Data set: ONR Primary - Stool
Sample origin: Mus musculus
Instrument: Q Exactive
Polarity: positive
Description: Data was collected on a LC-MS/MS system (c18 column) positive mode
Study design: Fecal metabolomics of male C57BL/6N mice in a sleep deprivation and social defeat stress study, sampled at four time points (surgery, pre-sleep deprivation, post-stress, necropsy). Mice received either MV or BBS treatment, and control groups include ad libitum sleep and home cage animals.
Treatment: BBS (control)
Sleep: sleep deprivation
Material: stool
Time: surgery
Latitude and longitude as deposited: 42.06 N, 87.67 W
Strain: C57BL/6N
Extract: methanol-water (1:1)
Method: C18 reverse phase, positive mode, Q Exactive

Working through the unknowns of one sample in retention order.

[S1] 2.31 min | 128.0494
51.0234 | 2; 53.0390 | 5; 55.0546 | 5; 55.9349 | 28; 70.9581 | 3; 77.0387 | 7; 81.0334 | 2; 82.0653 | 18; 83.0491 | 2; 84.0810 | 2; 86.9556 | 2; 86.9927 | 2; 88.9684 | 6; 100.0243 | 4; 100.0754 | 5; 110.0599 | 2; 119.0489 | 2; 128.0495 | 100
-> Best ion formula, uncertain: C9H6N+. This ion alone may not settle the call.

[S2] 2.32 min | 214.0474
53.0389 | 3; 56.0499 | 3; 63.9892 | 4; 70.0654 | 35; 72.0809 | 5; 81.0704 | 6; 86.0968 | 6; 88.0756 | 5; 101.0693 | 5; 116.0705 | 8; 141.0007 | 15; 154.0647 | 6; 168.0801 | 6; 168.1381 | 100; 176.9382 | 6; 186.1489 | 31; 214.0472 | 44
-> Best ion formula, uncertain: C10H9NNaO3+. This ion alone may not settle the call. Some main peaks are unassigned, so the spectrum may be mixed.

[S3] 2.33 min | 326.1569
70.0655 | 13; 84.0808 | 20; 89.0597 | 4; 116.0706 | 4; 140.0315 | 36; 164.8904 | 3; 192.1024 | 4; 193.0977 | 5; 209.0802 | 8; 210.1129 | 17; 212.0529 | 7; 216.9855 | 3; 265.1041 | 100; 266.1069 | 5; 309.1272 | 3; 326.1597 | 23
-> Low-mass fragments fit 84.0808 C5H10N+, 70.0655 C4H8N+. Ranked ion formulas (unconfirmed): C14H25NNaO6+ 0.34. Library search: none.

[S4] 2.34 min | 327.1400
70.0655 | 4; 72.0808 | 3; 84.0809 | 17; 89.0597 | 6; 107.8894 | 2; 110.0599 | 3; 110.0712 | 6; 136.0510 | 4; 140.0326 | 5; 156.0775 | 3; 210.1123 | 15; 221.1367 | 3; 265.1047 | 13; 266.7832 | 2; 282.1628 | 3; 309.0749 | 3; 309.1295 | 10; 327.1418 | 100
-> Precursor loses H2O to 309.1295. Low-mass fragments fit 110.0712 C5H8N3+, 110.0599 C6H8NO+, 89.0597 C4H9O2+, 84.0809 C5H10N+, 72.0808 C4H10N+, 70.0655 C4H8N+. Ranked ion formulas (unconfirmed): C12H19N6O5+ 0.42. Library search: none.

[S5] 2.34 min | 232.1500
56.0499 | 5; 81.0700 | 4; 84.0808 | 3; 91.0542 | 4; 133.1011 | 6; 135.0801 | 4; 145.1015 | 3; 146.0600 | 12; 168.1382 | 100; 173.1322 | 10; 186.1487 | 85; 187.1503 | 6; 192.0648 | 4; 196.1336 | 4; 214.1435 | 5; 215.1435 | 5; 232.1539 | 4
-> No formula scored well. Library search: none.

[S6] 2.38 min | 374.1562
70.0657 | 7 <C4H8N+>; 72.0809 | 11 <C4H10N+>; 84.0447 | 5 <C4H6NO+>; 84.0810 | 21 <C5H10N+>; 86.0964 | 10 <C5H12N+>; 87.0291 | 5; 116.0703 | 8 <C5H10NO2+>; 129.1020 | 5; 130.0869 | 6 <C6H12NO2+>; 172.0772 | 6; 233.0659 | 19 <C10H12NNaO4+•>; 269.2552 | 5; 348.1247 | 6; 374.1579 | 100 <C18H25NNaO6+ (precursor)>
-> Best ion formula, uncertain: C18H25NNaO6+. A better scan would help confirm this. Estimated probability 0.69.
Chance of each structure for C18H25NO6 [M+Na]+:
- Retrorsine, CC=C1CC(C)C(O)(CO)C(=O)OCC2=CCN3CCC(OC1=O)C23 (21%)
- Jacobine, CC1CC2(OC2C)C(=O)OC2CCN3CC=C(COC(=O)C1(C)O)C23 (9%)
- O=C(O)CCCCCCCC(=O)NC(Cc1ccc(O)cc1)C(=O)O (in silico) (3%)
- not listed (67%)

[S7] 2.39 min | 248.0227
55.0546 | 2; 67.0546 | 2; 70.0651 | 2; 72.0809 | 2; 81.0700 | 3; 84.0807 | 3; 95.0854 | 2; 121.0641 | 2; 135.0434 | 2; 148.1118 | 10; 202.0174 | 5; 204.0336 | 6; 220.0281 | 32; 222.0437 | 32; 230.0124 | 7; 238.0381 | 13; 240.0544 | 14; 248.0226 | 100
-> Likely calcium adduct ion: CaC10H10NO4+. Estimated probability 0.82.

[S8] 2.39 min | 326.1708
55.0546 | 3 <C4H7+>; 70.0654 | 4 <C4H8N+>; 84.0809 | 5 <C5H10N+>; 86.0963 | 9 <C5H12N+>; 89.0594 | 2 <C4H9O2+>; 101.0598 | 14 <C5H9O2+>; 110.0713 | 9 <C5H8N3+>; 112.0505 | 31 <C4H6N3O+>; 136.0508 | 2 <C6H6N3O+ (loss of C9H18O4)>; 162.0662 | 2 <C8H8N3O+ (loss of C7H16O4)>; 207.1119 | 3 <C11H15N2O2+ (loss of C4H9NO3)>; 225.1236 | 9 <C11H17N2O3+ (loss of C4H7NO2)>; 260.1378 | 4; 262.1535 | 3; 290.1495 | 49 <C15H20N3O3+ (loss of 2 H2O)>; 308.1604 | 32 <C15H22N3O4+ (loss of H2O)>; 309.1329 | 3; 326.1717 | 100 <C15H24N3O5+ (precursor)>
-> Ion C15H24N3O5+, likely [M+H]+ of C15H23N3O5; structure open. A better scan would help confirm this. Estimated probability 0.73.
Chance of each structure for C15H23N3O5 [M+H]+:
- O=C(O)CCCCCCCC(=O)NC(Cc1cnc[nH]1)C(=O)O (in silico) (12%)
- not listed (88%)

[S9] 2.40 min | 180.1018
55.0547 | 38 <C4H7+ (loss of C6H7NO2)>; 56.9653 | 13; 67.0545 | 24 <C5H7+ (loss of C5H7NO2)>; 80.0496 | 75 <C5H6N+ (loss of C5H8O2)>; 84.0809 | 33 <C5H10N+ (loss of C5H4O2)>; 91.0543 | 27 <C7H7+ (loss of C3H7NO2)>; 93.0698 | 11 <C7H9+ (loss of C3H5NO2)>; 101.0597 | 34 <C5H9O2+ (loss of C5H5N)>; 105.0699 | 14 <C8H9+ (loss of C2H5NO2)>; 119.0856 | 27 <C9H11+ (loss of CH3NO2)>; 124.0757 | 23 <C7H10NO+ (loss of C3H4O)>; 125.0150 | 46; 127.0125 | 23; 133.1011 | 27; 135.0805 | 43 <C9H11O+ (loss of CH3NO)>; 153.0909 | 14 <C9H13O2+ (loss of HCN)>; 166.1228 | 34; 180.1013 | 100 <C10H14NO2+ (precursor)>
-> Best ion formula, uncertain: C10H14NO2+. Estimated probability 0.90.
Chance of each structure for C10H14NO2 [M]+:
- carboxybutylpyridinium, O=C(O)CCCC[n+]1ccccc1 (30%)
- not listed (70%)

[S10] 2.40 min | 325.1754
55.0547 | 4 <C4H7+>; 59.0495 | 1 <C3H7O+>; 83.0493 | 1 <C5H7O+>; 101.0597 | 6 <C5H9O2+>; 125.0709 | 2 <C6H9N2O+>; 126.0548 | 2 <C6H8NO2+ (loss of C10H17NO3)>; 163.0861 | 1 <C9H11N2O+ (loss of C7H14O4)>; 189.1022 | 1 <C11H13N2O+ (loss of C5H12O4)>; 207.1128 | 11 <C11H15N2O2+ (loss of C5H10O3)>; 225.1233 | 12 <C11H17N2O3+ (loss of C5H8O2)>; 226.1257 | 1; 307.1647 | 5 <C16H23N2O4+ (loss of H2O)>; 308.1643 | 1; 325.1754 | 100 <C16H25N2O5+ (precursor)>
-> Ion C16H25N2O5+, likely [M+H]+ of C16H24N2O5; structure open. A better scan would help confirm this. Estimated probability 0.73.

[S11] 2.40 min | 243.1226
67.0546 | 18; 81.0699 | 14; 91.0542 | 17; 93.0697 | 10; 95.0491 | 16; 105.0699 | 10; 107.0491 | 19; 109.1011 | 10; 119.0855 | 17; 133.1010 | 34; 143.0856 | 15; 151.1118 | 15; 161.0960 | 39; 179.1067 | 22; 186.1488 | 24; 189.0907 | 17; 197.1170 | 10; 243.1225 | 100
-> Precursor loses CH2O2 to 197.1170, 3 H2O to 189.0907, CH2O2 + H2O to 179.1067, C6H10O5 to 81.0699. Low-mass fragments fit 151.1118 C10H15O+, 133.1010 C10H13+, 119.0855 C9H11+, 109.1011 C8H13+, 107.0491 C7H7O+, 105.0699 C8H9+, 95.0491 C6H7O+, 93.0697 C7H9+, 91.0542 C7H7+, 81.0699 C6H9+, 67.0546 C5H7+. No formula scored well. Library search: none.

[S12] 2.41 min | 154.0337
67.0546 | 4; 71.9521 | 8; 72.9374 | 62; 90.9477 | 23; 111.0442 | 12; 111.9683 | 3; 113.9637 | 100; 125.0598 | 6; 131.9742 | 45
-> Reads as inorganic or metal-containing ion. Estimated probability 0.80.

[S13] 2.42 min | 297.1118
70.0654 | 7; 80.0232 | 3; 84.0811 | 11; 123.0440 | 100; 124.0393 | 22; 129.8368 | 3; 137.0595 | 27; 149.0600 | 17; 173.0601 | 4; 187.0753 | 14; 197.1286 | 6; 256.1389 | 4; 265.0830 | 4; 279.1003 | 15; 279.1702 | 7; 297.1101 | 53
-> Precursor loses H2O to 279.1003. Low-mass fragments fit 124.0393 C6H6NO2+, 123.0440 C7H7O2+, 84.0811 C5H10N+, 70.0654 C4H8N+. No formula scored well. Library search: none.

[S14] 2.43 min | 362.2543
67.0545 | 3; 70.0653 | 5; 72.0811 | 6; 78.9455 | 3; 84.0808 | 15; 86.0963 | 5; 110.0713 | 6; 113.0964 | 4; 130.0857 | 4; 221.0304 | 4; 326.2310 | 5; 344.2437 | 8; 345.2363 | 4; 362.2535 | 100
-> Precursor loses H2O to 344.2437. Ranked ion formulas (unconfirmed): C18H36NO6+ 0.66; C19H32N5O2+ 0.33. If right, neutral C18H35NO6, [M+H]+. Assuming C18H36NO6+: peaks explained: 344.2437 C18H34NO5+, 130.0857 C6H12NO2+, 113.0964 C7H13O+, 86.0963 C5H12N+, 84.0808 C5H10N+, 72.0811 C4H10N+, 70.0653 C4H8N+, 67.0545 C5H7+. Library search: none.

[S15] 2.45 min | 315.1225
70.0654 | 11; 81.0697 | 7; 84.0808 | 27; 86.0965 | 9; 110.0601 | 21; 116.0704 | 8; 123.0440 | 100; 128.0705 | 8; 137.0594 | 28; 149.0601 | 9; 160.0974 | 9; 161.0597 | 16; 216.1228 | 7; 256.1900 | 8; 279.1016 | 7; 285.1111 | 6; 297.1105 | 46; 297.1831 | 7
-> Low-mass fragments fit 128.0705 C6H10NO2+, 123.0440 C7H7O2+, 116.0704 C5H10NO2+, 110.0601 C6H8NO+, 86.0965 C5H12N+, 84.0808 C5H10N+, 81.0697 C6H9+, 70.0654 C4H8N+. No formula scored well. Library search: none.

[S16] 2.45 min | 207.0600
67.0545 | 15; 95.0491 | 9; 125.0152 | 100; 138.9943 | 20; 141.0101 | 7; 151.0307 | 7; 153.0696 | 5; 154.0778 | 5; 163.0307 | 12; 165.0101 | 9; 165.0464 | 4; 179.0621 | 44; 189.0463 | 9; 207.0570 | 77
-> Low-mass fragments fit 95.0491 C6H7O+, 67.0545 C5H7+. No formula scored well. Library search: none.

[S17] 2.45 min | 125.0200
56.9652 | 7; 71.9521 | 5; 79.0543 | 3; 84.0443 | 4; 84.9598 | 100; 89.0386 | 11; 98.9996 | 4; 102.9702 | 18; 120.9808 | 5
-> Reads as inorganic or metal-containing ion. Estimated probability 0.80.

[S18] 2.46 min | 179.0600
67.0545 | 9 <C5H7+ (loss of C6H5Cl)>; 119.0489 | 5; 124.0755 | 17; 125.0151 | 100 <C7H6Cl+ (loss of C4H6)>; 126.0181 | 4; 143.0848 | 3; 144.0935 | 4; 179.0620 | 29 <C11H12Cl+ (precursor)>
-> Ion C11H12Cl+, likely [M+H]+ of C11H11Cl; structure open. Likely class: Benzene and substituted derivatives. Estimated probability 0.78.

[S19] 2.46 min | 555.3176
100.0756 | 100 <C5H10NO+>; 113.0708 | 4; 155.1177 | 17 <C8H15N2O+>; 171.1492 | 11 <C9H19N2O+>; 225.0905 | 9 <C15H13O2+>; 421.2127 | 8 <C25H29N2O4+ (loss of C5H14N2O2)>; 537.3065 | 17 <C30H41N4O5+ (loss of H2O)>; 555.3180 | 32 <C30H43N4O6+ (precursor)>
-> Best ion formula, uncertain: C30H43N4O6+. A better scan would help confirm this. Estimated probability 0.69.

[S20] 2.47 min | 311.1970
55.0547 | 2 <C4H7+>; 70.0654 | 2 <C4H8N+>; 84.0808 | 6 <C5H10N+>; 95.0599 | 2 <C5H7N2+>; 110.0713 | 8; 116.0705 | 2 <C5H10NO2+ (loss of C11H17NO2)>; 124.0393 | 8 <C6H6NO2+ (loss of C10H21NO2)>; 146.0251 | 1; 151.0505 | 2 <C7H7N2O2+ (loss of C9H20O2)>; 195.0808 | 2; 199.9442 | 1; 207.1131 | 3 <C11H15N2O2+ (loss of C5H12O2)>; 225.1231 | 3 <C11H17N2O3+ (loss of C5H10O)>; 251.0916 | 2; 265.1779 | 6; 293.1343 | 3; 293.1850 | 3 <C16H25N2O3+ (loss of H2O)>; 311.1952 | 100 <C16H27N2O4+ (precursor)>
-> Best ion formula, uncertain: C16H27N2O4+. A better scan would help confirm this. Estimated probability 0.78.

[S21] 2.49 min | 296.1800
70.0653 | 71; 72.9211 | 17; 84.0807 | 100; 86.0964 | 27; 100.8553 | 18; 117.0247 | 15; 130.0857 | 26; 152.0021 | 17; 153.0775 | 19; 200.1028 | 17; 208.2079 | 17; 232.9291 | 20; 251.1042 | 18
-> Low-mass fragments fit 86.0964 C5H12N+, 84.0807 C5H10N+, 70.0653 C4H8N+. No formula scored well. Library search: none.

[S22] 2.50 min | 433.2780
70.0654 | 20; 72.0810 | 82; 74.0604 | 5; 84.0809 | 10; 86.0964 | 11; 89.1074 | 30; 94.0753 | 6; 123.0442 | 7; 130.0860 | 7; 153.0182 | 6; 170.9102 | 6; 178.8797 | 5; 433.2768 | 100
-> Low-mass fragments fit 130.0860 C6H12NO2+, 123.0442 C7H7O2+, 89.1074 C4H13N2+, 86.0964 C5H12N+, 84.0809 C5H10N+, 74.0604 C3H8NO+, 72.0810 C4H10N+, 70.0654 C4H8N+. No formula scored well. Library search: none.

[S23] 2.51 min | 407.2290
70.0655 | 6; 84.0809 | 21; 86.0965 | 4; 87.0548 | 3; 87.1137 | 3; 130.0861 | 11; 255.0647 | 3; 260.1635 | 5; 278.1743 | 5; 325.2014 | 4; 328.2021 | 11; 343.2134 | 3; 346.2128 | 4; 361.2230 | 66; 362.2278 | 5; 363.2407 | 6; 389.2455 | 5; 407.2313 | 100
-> Precursor loses CH2O2 to 361.2230. Low-mass fragments fit 130.0861 C6H12NO2+, 86.0965 C5H12N+, 84.0809 C5H10N+, 70.0655 C4H8N+. Ranked ion formulas (unconfirmed): C20H31N4O5+ 0.12. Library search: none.

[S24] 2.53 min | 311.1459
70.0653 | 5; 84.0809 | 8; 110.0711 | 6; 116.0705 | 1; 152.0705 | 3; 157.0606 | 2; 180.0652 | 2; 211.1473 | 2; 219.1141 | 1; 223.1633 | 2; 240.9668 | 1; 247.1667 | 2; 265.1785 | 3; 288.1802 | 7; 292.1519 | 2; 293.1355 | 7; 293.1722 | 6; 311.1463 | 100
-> Precursor loses H2O to 293.1355. Low-mass fragments fit 152.0705 C8H10NO2+, 116.0705 C5H10NO2+, 110.0711 C5H8N3+, 84.0809 C5H10N+, 70.0653 C4H8N+. No formula scored well. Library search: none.

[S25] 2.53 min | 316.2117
70.0653 | 11 <C4H8N+>; 84.0811 | 7 <C5H10N+>; 95.0854 | 6 <C7H11+>; 100.0757 | 8 <C5H10NO+>; 123.0439 | 12 <C7H7O2+ (loss of C9H23NO3)>; 123.0805 | 20 <C8H11O+ (loss of C8H19NO4)>; 158.1174 | 5 <C8H16NO2+ (loss of C8H14O3)>; 175.0755 | 8; 222.1490 | 13 <C13H20NO2+ (loss of C3H10O3)>; 258.1698 | 100 <C13H24NO4+ (loss of C3H6O)>; 259.1741 | 5; 271.1068 | 6; 316.2120 | 24 <C16H30NO5+ (precursor)>
-> Best ion formula, uncertain: C16H30NO5+. Estimated probability 0.66.
